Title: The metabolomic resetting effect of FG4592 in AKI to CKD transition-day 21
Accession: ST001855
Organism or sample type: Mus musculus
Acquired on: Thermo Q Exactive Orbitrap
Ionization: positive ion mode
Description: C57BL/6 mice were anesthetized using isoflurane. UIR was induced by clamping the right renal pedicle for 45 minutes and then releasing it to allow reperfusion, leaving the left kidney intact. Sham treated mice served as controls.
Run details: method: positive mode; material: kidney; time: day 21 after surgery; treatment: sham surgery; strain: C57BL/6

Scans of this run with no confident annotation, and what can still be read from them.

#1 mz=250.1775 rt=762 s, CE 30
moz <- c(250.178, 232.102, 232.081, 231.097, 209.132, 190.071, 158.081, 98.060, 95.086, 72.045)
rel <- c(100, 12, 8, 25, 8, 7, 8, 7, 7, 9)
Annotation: Small ions: 98.060 C5H8NO+, 95.086 C7H11+, 72.045 C3H6NO+.

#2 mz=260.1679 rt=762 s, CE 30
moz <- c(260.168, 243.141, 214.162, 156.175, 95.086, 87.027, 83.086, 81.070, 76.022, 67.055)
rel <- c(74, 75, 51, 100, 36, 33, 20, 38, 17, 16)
label <- c("C13H26NO2S+ precursor", "C13H23O2S+ (NH3 lost)", "C12H24NS+ (CH2O2 lost)", "C10H22N+", "C7H11+", "C4H7S+", "C6H11+", "C6H9+", "C2H6NS+", "C5H7+")
Annotation: [M+H]+ of C13H25NO2S; best candidate, uncertain: 2-nonyl-1,3-thiazolidine-4-carboxylic acid, CCCCCCCCCC1NC(C(=O)O)CS1. Likely class: Carboxylic acids and derivatives. (p = 0.57).
Chance of each structure for C13H25NO2S [M+H]+: 2-nonyl-1,3-thiazolidine-4-carboxylic acid, CCCCCCCCCC1NC(C(=O)O)CS1 (0.57); other (0.43)

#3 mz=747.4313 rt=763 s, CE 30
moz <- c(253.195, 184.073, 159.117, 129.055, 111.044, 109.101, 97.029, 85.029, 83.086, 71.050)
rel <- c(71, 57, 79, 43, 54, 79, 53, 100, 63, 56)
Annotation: Formula candidates: C41H63O12+ (score 0.68, explains 100%). If right, neutral C41H62O12, [M+H]+. If C41H63O12+: fragment formulas: 253.195 C19H25+, 159.117 C12H15+, 129.055 C6H9O3+, 111.044 C6H7O2+, 109.101 C8H13+, 97.029 C5H5O2+, 85.029 C4H5O2+, 83.086 C6H11+, 71.050 C4H7O+. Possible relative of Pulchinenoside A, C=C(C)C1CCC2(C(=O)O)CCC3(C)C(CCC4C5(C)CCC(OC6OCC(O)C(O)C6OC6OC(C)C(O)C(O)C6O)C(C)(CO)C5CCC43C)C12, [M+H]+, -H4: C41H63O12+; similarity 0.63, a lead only.

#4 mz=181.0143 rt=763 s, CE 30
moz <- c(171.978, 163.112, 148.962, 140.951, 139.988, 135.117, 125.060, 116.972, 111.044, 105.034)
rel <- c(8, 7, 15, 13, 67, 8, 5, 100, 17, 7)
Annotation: Likely inorganic or metal-containing ion. (p = 0.80)

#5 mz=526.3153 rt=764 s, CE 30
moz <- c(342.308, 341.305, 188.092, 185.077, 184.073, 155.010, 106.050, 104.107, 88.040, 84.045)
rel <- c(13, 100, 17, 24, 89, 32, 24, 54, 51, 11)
label <- c(NA, "C21H41O3+", "C8H14NO4+", NA, "C5H15NO4P+", "C3H8O5P+", "C3H8NO3+", "C5H14NO+", "C3H6NO2+", "C4H6NO+")
Annotation: Tentatively the lipid LPS 18:0 (C24H48NO9P, [M+H]+). (p = 0.90)

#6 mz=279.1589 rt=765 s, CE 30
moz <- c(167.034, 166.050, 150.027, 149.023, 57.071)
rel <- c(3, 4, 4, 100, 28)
label <- c(NA, NA, NA, "C8H5O3+", "C4H9+")
Annotation: [M+H]+ of C16H22O4; a weak lead is Dibutyl phthalate, CCCCOC(=O)c1ccccc1C(=O)OCCCC or something close to it. Likely class: Benzene and substituted derivatives. (p = 0.55).
Chance of each structure for C16H22O4 [M+H]+: Dibutyl phthalate, CCCCOC(=O)c1ccccc1C(=O)OCCCC (0.55); Diisobutyl phthalate, CC(C)COC(=O)c1ccccc1C(=O)OCC(C)C (0.11); other (0.34)

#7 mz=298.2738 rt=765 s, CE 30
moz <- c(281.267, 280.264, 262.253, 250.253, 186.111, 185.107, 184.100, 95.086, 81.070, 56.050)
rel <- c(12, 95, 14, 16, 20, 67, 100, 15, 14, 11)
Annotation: Composition C18H36NO2+; not identified further. Much of the strong signal is not assigned to this ion.

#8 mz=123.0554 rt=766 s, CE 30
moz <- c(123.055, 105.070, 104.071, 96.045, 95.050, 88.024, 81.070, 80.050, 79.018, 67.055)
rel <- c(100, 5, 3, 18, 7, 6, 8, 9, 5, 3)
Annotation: Likely Nicotinamide, NC(=O)c1cccnc1 or a close isomer (C6H6N2O, [M+H]+).

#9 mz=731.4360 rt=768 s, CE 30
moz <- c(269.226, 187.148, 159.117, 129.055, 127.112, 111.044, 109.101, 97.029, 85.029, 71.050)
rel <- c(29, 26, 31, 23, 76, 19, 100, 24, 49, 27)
label <- c("C20H29+", "C14H19+", "C12H15+", "C6H9O3+", "C8H15O+", "C6H7O2+", "C8H13+", "C5H5O2+", "C4H5O2+", "C4H7O+")
Annotation: Ion formula probably C41H63O11+. (p = 0.77)

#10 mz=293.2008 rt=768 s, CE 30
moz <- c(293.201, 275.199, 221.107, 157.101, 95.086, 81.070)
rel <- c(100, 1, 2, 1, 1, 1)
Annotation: Composition C20H25N2+; not identified further.

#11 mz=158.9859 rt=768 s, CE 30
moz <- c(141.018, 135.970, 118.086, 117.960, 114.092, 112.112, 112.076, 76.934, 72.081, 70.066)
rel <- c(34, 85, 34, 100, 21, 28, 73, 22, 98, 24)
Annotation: Unassigned.

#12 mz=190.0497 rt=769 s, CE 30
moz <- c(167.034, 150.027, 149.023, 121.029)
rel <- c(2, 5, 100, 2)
label <- c(NA, NA, "C8H5O3+ (C2H3N lost)", NA)
Annotation: Ion formula probably C10H8NO3+. (p = 0.57)

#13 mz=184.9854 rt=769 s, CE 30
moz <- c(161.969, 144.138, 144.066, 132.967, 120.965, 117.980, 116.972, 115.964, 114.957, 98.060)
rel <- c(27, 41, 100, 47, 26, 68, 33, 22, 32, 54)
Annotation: Likely inorganic or metal-containing ion. (p = 0.80)

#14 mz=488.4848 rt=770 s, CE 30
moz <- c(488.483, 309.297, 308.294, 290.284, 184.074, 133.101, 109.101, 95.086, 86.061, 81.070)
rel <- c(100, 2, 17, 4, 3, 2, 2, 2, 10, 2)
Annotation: Small ions: 133.101 C10H13+, 109.101 C8H13+, 95.086 C7H11+, 86.061 C4H8NO+, 81.070 C6H9+.

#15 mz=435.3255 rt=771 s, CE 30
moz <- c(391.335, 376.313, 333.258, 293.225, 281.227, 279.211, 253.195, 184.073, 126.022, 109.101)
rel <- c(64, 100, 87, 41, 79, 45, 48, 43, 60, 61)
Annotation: Formula candidates: C30H43O2+ (score 0.73, explains 68%). If C30H43O2+: fragments: 333.258 C25H33+, 281.227 C21H29+, 279.211 C21H27+, 109.101 C8H13+.

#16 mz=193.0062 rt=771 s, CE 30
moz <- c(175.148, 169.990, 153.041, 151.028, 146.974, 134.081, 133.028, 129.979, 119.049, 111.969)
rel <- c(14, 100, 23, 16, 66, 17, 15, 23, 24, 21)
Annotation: Likely metal adduct ion. (p = 0.70) The spectrum may be mixed.

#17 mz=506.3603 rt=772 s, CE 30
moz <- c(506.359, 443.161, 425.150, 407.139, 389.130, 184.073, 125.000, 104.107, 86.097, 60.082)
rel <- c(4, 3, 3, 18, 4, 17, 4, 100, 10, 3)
label <- c("C26H53NO6P+ precursor", NA, NA, NA, NA, "C5H15NO4P+", "C2H6O4P+", "C5H14NO+", "C5H12N+", NA)
Annotation: Probably LPC O-18:2, C26H52NO6P, as [M+H]+. (p = 0.75)

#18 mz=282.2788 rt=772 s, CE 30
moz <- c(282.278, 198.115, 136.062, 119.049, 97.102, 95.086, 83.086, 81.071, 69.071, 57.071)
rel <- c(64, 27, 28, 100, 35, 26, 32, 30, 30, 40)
label <- c("C18H36NO+ precursor", NA, NA, NA, "C7H13+", "C7H11+", "C6H11+", "C6H9+", "C5H9+", "C4H9+")
Annotation: Composition C18H36NO+; not identified further. (p = 1.00)

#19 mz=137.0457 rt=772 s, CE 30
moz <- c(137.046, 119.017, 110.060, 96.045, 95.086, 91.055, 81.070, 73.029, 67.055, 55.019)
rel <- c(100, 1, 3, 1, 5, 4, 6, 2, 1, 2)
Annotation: Composition C5H5N4O+; not identified further.

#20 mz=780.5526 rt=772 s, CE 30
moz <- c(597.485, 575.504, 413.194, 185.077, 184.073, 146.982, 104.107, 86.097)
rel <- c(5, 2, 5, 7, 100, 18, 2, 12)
label <- c("C32H70O7P+", NA, NA, NA, "C5H15NO4P+", NA, NA, "C5H12N+")
Annotation: Probably PC 36:5, C44H78NO8P, as [M+H]+. (p = 0.82)

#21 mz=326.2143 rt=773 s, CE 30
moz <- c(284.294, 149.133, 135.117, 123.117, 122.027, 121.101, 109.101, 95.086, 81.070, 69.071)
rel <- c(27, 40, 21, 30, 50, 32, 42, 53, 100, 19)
label <- c(NA, "C11H17+", "C10H15+", "C9H15+", "C3H8NO2S+", "C9H13+", "C8H13+", "C7H11+", "C6H9+", "C5H9+")
Annotation: [M+H]+ of C18H31NO2S; best candidate, uncertain: S-farnesylcysteine, CC(C)=CCCC(C)=CCCC(C)=CCSCC(N)C(=O)O. Likely class: Prenol lipids. (p = 0.70).
Chance of each structure for C18H31NO2S [M+H]+: S-farnesylcysteine, CC(C)=CCCC(C)=CCCC(C)=CCSCC(N)C(=O)O (0.70); CC(C)=CCCC(C)=CCCC(C)=CCNC(CS)C(=O)O (0.08); other (0.22)

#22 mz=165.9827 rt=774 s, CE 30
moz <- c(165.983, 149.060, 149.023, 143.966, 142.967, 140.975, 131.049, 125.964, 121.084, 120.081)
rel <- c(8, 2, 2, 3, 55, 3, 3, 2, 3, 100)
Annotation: Reads as chromium adduct ion (CrC4H6N2O2+). (p = 0.56)

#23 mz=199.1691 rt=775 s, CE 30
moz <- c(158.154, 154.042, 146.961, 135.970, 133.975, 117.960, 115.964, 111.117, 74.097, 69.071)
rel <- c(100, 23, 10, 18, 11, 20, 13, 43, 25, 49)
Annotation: C12H23O2+; most likely C12H22O2 as [M+H]+. No structure assigned. Much of the strong signal is not assigned to this ion.

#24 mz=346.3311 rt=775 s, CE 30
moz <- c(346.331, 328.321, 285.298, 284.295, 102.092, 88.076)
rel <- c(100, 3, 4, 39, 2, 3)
label <- c("C20H44NO3+ precursor", "C20H42NO2+ (H2O lost)", NA, "C18H38NO+ (C2H6O2 lost)", "C5H12NO+", "C4H10NO+")
Annotation: [M+H]+ of C20H43NO3; a weak lead is 2-[2-(2-hydroxyethoxy)ethyl-tetradecylamino]ethanol, CCCCCCCCCCCCCCN(CCO)CCOCCO or something close to it. Likely class: Organonitrogen compounds. (p = 0.65).
Chance of each structure for C20H43NO3 [M+H]+: 2-[2-(2-hydroxyethoxy)ethyl-tetradecylamino]ethanol, CCCCCCCCCCCCCCN(CCO)CCOCCO (0.65); other (0.35)

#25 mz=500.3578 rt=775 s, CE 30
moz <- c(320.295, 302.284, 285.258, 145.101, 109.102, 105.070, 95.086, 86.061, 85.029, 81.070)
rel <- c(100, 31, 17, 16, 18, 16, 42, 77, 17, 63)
label <- c("C21H38NO+", "C21H36N+", NA, "C11H13+", "C8H13+", "C8H9+", "C7H11+", NA, "C4H5O2+", "C6H9+")
Annotation: Ion formula probably C27H50NO7+. This spectrum alone may not be enough to confirm it. (p = 0.76)

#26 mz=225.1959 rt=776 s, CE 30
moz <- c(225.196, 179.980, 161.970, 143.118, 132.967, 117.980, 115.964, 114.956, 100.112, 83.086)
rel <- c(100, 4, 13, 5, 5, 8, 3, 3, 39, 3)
label <- c("C13H25N2O+ precursor", NA, NA, "C7H15N2O+ (C6H10 lost)", NA, NA, NA, NA, "C6H14N+", "C6H11+")
Annotation: [M+H]+ of C13H24N2O; best candidate, uncertain: Dicyclohexylurea, O=C(NC1CCCCC1)NC1CCCCC1. (p = 0.65).
Chance of each structure for C13H24N2O [M+H]+: Dicyclohexylurea, O=C(NC1CCCCC1)NC1CCCCC1 (0.65); other (0.35)

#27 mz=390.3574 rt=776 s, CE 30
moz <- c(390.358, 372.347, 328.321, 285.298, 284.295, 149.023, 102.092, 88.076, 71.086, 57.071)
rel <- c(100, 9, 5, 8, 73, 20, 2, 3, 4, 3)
label <- c("C22H48NO4+ precursor", "C22H46NO3+ (H2O lost)", "C20H42NO2+ (C2H6O2 lost)", NA, "C18H38NO+", NA, NA, "C4H10NO+", "C5H11+", NA)
Annotation: [M+H]+ of C22H47NO4; a weak lead is CCCCCCCCCCCCCCN(CCOCCO)CCOCCO or something close to it. (p = 0.52).
Chance of each structure for C22H47NO4 [M+H]+: CCCCCCCCCCCCCCN(CCOCCO)CCOCCO (0.52); other (0.48)

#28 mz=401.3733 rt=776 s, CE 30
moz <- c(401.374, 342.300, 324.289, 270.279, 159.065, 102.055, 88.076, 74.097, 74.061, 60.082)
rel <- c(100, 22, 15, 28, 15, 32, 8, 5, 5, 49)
label <- c("C23H49N2O3+ precursor", "C20H40NO3+ (C3H9N lost)", NA, "C17H36NO+", NA, "C4H8NO2+", "C4H10NO+", "C4H12N+", "C3H8NO+", "C3H10N+")
Annotation: Ion formula probably C23H49N2O3+. (p = 0.81)

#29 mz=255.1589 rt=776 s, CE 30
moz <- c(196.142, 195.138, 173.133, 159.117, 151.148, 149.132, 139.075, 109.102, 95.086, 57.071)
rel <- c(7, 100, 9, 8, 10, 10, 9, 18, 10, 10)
label <- c(NA, "C12H19O2+ (C2H4O2 lost)", "C13H17+ (CH6O4 lost)", "C12H15+ (C2H8O4 lost)", "C11H19+", "C11H17+", "C8H11O2+", "C8H13+", "C7H11+", "C4H9+")
Annotation: C14H23O4+; most likely C14H22O4 as [M+H]+. No structure assigned. (p = 0.87)

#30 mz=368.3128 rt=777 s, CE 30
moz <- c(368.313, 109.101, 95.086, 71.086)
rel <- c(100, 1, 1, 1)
label <- c("C20H43NNaO3+ precursor", "C8H13+", "C7H11+", "C5H11+")
Annotation: Ion formula probably C20H43NNaO3+. Another ion of the same compound would help confirm this. (p = 0.71)
